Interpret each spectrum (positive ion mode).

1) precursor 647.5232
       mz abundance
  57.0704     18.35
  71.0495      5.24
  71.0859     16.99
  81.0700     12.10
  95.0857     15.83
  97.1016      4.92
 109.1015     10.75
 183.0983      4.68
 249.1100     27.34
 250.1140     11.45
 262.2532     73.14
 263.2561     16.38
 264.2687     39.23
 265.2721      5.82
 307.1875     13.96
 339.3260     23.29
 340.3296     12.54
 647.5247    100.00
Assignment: Fragments with one fitting formula: 109.1015 C8H13+, 97.1016 C7H13+, 95.0857 C7H11+, 81.0700 C6H9+, 71.0859 C5H11+, 57.0704 C4H9+. Retention 7.5 min.

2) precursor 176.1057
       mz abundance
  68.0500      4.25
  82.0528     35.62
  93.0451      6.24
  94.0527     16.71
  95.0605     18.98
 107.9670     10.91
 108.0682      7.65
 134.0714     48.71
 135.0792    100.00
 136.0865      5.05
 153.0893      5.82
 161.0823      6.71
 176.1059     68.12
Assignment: Best ion formula, uncertain: C11H14NO+. This spectrum alone may not be enough to confirm it. Retention 7.5 min.

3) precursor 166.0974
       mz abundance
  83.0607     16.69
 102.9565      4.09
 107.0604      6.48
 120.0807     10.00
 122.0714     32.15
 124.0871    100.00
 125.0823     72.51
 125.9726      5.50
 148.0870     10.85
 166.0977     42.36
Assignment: Ion C8H12N3O+, likely [M+H]+ of C8H11N3O; structure open. Confidence 0.86. Retention 7.2 min.
Peak formulas, by exact mass: 83.0607 = C4H7N2+ | 107.0604 = C6H7N2+ | 122.0714 = C6H8N3+ | 124.0871 = C6H10N3+ | 148.0870 = C8H10N3+ | 166.0977 = C8H12N3O+ precursor
Chance of each structure for C8H11N3O [M+H]+: N-[(2-methylpyrimidin-4-yl)methyl]acetamide, CC(=O)NCc1ccnc(C)n1 (0.05) | CC(=O)Cc1cnc(C)nc1N (in silico) (0.05) | Cc1ncc(CCC=O)c(N)n1 (in silico) (0.03) | something else (0.87)

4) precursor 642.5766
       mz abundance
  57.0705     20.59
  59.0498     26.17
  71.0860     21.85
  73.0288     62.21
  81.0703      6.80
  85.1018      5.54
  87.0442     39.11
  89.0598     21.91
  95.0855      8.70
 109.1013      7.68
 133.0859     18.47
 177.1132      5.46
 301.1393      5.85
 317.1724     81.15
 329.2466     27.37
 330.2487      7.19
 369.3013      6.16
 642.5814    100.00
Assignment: Best ion formula, uncertain: C37H76N3O5+. Another ion of the same compound would help confirm this. Confidence 0.56. Retention 7.4 min.
Peak formulas, by exact mass: 57.0705 = C4H9+ | 59.0498 = C3H7O+ | 71.0860 = C5H11+ | 73.0288 = C3H5O2+ | 81.0703 = C6H9+ | 85.1018 = C6H13+ | 87.0442 = C4H7O2+ | 95.0855 = C7H11+ | 109.1013 = C8H13+ | 369.3013 = C22H41O4+ | 642.5814 = C37H76N3O5+ precursor

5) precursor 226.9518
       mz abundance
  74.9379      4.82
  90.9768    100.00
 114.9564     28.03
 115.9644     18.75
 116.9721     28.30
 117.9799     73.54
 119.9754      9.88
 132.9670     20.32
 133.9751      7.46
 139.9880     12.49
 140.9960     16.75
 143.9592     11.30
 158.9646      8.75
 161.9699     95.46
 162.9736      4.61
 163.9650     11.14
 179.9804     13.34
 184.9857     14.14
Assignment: Likely inorganic or metal-containing ion. Confidence 0.80. Retention 7.2 min.

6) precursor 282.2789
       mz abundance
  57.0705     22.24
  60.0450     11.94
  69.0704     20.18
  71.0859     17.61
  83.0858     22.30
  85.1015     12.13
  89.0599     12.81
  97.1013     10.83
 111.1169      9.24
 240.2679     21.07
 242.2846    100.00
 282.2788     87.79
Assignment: Best ion formula, uncertain: C18H36NO+. May be an in-source fragment. Confidence 0.61. Retention 7.1 min.
Peak formulas, by exact mass: 57.0705 = C4H9+ | 60.0450 = C2H6NO+ | 69.0704 = C5H9+ | 71.0859 = C5H11+ | 83.0858 = C6H11+ | 85.1015 = C6H13+ | 97.1013 = C7H13+ | 111.1169 = C8H15+ | 240.2679 = C16H34N+ | 282.2788 = C18H36NO+ precursor

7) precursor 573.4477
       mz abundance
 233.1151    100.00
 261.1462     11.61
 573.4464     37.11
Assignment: Best ion formula, uncertain: C34H62NaO5+. Another ion of the same compound would help confirm this. Confidence 0.65. Retention 7.1 min.
Peak formulas, by exact mass: 233.1151 = C12H18NaO3+ | 261.1462 = C14H22NaO3+ | 573.4464 = C34H62NaO5+ precursor

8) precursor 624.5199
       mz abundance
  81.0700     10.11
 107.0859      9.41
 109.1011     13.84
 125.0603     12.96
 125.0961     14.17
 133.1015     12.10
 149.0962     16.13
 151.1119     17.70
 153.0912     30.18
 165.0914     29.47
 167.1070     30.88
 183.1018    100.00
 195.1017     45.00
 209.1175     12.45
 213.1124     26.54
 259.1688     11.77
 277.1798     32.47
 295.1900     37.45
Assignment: Best ion formula, uncertain: C37H70NO6+. Confidence 0.52. Retention 7.1 min.
Peak formulas, by exact mass: 81.0700 = C6H9+ | 107.0859 = C8H11+ | 109.1011 = C8H13+ | 125.0603 = C7H9O2+ | 149.0962 = C10H13O+ | 151.1119 = C10H15O+ | 153.0912 = C9H13O2+ | 165.0914 = C10H13O2+ | 167.1070 = C10H15O2+ | 183.1018 = C10H15O3+ | 195.1017 = C11H15O3+ | 209.1175 = C12H17O3+ | 213.1124 = C11H17O4+ | 259.1688 = C17H23O2+ | 277.1798 = C17H25O3+ | 295.1900 = C17H27O4+

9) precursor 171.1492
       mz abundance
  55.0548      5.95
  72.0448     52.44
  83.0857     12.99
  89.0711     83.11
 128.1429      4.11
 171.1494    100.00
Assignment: Ion C9H19N2O+, likely [M+H]+ of C9H18N2O; structure open. Confidence 0.90. Retention 7.3 min.
Peak formulas, by exact mass: 55.0548 = C4H7+ | 72.0448 = C3H6NO+ | 83.0857 = C6H11+ | 89.0711 = C3H9N2O+ | 128.1429 = C8H18N+ | 171.1494 = C9H19N2O+ precursor
Chance of each structure for C9H18N2O [M+H]+: 3-Cyclohexyl-1,1-dimethylurea, CN(C)C(=O)NC1CCCCC1 (0.28) | something else (0.72)

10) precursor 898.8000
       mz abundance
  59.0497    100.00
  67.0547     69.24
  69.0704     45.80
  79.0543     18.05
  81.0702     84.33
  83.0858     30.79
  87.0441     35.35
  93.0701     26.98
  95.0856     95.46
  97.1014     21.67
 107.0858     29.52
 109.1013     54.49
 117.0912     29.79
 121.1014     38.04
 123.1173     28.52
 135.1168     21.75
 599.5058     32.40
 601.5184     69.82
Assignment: Fragments with one fitting formula: 135.1168 C10H15+, 123.1173 C9H15+, 109.1013 C8H13+, 107.0858 C8H11+, 97.1014 C7H13+, 95.0856 C7H11+, 93.0701 C7H9+, 87.0441 C4H7O2+, 83.0858 C6H11+, 81.0702 C6H9+, 79.0543 C6H7+, 69.0704 C5H9+, 67.0547 C5H7+, 59.0497 C3H7O+. Retention 7.4 min.

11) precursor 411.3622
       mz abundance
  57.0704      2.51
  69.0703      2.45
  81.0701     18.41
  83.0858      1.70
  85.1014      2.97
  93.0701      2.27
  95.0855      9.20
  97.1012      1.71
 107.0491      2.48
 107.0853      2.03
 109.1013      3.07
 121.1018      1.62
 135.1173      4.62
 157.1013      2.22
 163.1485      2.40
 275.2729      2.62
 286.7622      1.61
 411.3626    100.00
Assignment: Ion C29H47O+, likely [M+H]+ of C29H46O; structure open. Confidence 0.78. Retention 7.2 min.
Peak formulas, by exact mass: 57.0704 = C4H9+ | 69.0703 = C5H9+ | 81.0701 = C6H9+ | 83.0858 = C6H11+ | 85.1014 = C6H13+ | 93.0701 = C7H9+ | 95.0855 = C7H11+ | 97.1012 = C7H13+ | 107.0491 = C7H7O+ | 107.0853 = C8H11+ | 109.1013 = C8H13+ | 135.1173 = C10H15+ | 157.1013 = C12H13+ | 163.1485 = C12H19+ | 275.2729 = C20H35+ | 411.3626 = C29H47O+ precursor
Chance of each structure: Stigmasta-3,5-dien-7-one, CCC(CCC(C)C1CCC2C3C(=O)C=C4C=CCCC4(C)C3CCC12C)C(C)C as [M+H]+ (0.32) | CCC(CCC(C)C1CCC2C3C(=O)C=C4CC(O)CCC4(C)C3CCC12C)C(C)C as [M+H-H2O]+ (0.06) | Stigmasta-4,6-dien-3-one, CCC(CCC(C)C1CCC2C3C=CC4=CC(=O)CCC4(C)C3CCC12C)C(C)C as [M+H]+ (0.04) | something else (0.58)

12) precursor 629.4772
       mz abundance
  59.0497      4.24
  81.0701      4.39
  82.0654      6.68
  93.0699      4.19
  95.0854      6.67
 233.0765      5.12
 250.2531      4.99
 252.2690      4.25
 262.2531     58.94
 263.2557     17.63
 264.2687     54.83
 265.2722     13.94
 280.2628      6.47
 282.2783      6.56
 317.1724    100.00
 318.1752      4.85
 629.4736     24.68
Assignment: Fragments with one fitting formula: 95.0854 C7H11+, 82.0654 C5H8N+. Retention 7.1 min.

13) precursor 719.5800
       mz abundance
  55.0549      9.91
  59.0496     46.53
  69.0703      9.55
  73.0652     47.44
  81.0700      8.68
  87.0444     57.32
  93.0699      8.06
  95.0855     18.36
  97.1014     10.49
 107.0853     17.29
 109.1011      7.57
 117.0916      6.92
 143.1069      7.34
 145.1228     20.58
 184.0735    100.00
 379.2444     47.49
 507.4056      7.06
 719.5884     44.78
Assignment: Fragments with one fitting formula: 145.1228 C8H17O2+, 117.0916 C6H13O2+, 109.1011 C8H13+, 107.0853 C8H11+, 97.1014 C7H13+, 95.0855 C7H11+, 93.0699 C7H9+, 87.0444 C4H7O2+, 81.0700 C6H9+, 73.0652 C4H9O+, 69.0703 C5H9+, 59.0496 C3H7O+, 55.0549 C4H7+. Retention 7.2 min.

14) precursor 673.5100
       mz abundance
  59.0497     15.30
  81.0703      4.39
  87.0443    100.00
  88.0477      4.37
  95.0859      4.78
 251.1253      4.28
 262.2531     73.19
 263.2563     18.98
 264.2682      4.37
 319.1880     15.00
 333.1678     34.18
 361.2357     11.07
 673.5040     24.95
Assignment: Fragments with one fitting formula: 87.0443 C4H7O2+, 59.0497 C3H7O+. Retention 7.4 min.

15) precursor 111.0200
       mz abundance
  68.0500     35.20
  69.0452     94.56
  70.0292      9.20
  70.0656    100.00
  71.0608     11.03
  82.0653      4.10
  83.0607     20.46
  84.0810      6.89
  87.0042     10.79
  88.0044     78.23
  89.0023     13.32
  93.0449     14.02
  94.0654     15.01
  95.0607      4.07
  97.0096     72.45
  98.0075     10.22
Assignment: No annotation. Retention 7.2 min.

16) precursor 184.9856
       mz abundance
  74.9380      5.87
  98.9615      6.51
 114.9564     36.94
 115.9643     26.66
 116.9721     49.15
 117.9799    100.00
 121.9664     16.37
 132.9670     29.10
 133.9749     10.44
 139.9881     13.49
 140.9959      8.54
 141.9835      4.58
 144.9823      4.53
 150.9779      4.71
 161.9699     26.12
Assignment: Likely inorganic or metal-containing ion. Confidence 0.80. Retention 7.2 min.

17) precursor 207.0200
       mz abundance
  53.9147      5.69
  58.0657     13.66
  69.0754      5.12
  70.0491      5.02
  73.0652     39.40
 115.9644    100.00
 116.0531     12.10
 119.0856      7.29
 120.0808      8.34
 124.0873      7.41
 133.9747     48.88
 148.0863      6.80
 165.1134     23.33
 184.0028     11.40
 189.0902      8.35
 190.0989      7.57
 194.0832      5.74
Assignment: Unassigned. Retention 7.3 min.

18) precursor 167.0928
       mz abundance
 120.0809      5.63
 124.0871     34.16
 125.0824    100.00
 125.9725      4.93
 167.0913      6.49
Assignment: Best ion formula, uncertain: C7H11N4O+. Confidence 0.82. Retention 7.4 min.
Peak formulas, by exact mass: 124.0871 = C6H10N3+ | 125.0824 = C5H9N4+ | 167.0913 = C7H11N4O+ precursor
Chance of each structure for C7H10N4O [M+H]+: CC(=O)Nc1nc(C)nc(C)n1 (in silico) (0.13) | CC(=O)Nc1ncc(C)c(N)n1 (in silico) (0.03) | something else (0.84)

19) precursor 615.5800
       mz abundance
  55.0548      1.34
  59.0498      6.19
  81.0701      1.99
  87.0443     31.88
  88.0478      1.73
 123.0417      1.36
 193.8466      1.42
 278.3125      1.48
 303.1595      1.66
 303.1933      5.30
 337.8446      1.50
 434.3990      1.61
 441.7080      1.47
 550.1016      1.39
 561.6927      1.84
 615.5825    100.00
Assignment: Likely inorganic or metal-containing ion. This scan alone may not settle the call. Confidence 0.78. Retention 7.4 min.

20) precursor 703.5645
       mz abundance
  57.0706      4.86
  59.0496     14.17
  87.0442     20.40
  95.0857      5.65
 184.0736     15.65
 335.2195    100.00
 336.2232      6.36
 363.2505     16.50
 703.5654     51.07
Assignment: Ion C45H76NaO4+, likely [M+Na]+ of C45H76O4; structure open. Confidence 0.76. Retention 7.4 min.
Peak formulas, by exact mass: 57.0706 = C4H9+ | 59.0496 = C3H7O+ | 87.0442 = C4H7O2+ | 95.0857 = C7H11+ | 184.0736 = C9H12O4+• | 335.2195 = C18H32NaO4+ | 363.2505 = C20H36NaO4+ | 703.5654 = C45H76NaO4+ precursor

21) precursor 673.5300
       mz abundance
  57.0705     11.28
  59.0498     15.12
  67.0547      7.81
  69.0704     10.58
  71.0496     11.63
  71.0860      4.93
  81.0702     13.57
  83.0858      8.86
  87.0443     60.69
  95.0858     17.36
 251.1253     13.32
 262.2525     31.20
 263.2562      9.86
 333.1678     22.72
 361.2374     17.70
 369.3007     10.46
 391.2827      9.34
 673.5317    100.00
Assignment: Fragments with one fitting formula: 95.0858 C7H11+, 87.0443 C4H7O2+, 83.0858 C6H11+, 81.0702 C6H9+, 71.0860 C5H11+, 71.0496 C4H7O+, 69.0704 C5H9+, 67.0547 C5H7+, 59.0498 C3H7O+, 57.0705 C4H9+. Retention 7.4 min.

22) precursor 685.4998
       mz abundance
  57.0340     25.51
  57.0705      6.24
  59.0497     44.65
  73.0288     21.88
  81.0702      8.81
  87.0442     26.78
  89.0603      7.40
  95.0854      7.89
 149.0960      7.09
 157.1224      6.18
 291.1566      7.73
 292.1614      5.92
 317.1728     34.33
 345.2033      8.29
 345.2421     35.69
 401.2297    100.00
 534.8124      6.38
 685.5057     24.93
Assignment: Fragments with one fitting formula: 95.0854 C7H11+, 89.0603 C4H9O2+, 87.0442 C4H7O2+, 81.0702 C6H9+, 73.0288 C3H5O2+, 59.0497 C3H7O+, 57.0705 C4H9+, 57.0340 C3H5O+. Retention 7.3 min.

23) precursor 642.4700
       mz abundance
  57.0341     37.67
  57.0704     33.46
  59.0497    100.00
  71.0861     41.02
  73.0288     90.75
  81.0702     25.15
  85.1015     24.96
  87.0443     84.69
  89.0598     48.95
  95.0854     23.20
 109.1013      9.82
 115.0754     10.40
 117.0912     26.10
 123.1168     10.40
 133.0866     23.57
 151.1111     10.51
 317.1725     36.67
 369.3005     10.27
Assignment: Fragments with one fitting formula: 123.1168 C9H15+, 109.1013 C8H13+, 95.0854 C7H11+, 89.0598 C4H9O2+, 87.0443 C4H7O2+, 85.1015 C6H13+, 81.0702 C6H9+, 73.0288 C3H5O2+, 71.0861 C5H11+, 59.0497 C3H7O+, 57.0704 C4H9+, 57.0341 C3H5O+. Retention 7.3 min.

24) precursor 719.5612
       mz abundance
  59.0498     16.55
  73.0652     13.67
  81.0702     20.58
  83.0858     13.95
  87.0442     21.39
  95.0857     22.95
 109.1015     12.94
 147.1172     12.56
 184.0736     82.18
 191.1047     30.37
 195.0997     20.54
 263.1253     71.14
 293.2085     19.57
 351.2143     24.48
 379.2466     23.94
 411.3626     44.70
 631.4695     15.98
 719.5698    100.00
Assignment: Fragments with one fitting formula: 147.1172 C11H15+, 109.1015 C8H13+, 95.0857 C7H11+, 87.0442 C4H7O2+, 83.0858 C6H11+, 81.0702 C6H9+, 73.0652 C4H9O+, 59.0498 C3H7O+. Retention 7.5 min.

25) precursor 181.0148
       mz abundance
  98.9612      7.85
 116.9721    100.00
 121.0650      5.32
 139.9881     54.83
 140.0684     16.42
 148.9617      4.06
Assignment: Likely inorganic or metal-containing ion. Confidence 0.80. Retention 7.5 min.

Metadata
Species: Homo sapiens
MS platform: Q Exactive
Method: C18 positive ESI, Q Exactive
Extract: ethanol-water (9:1)
Clinical group: healthy
Material: vagina
Data set: Amerindians UrbanizationGradient
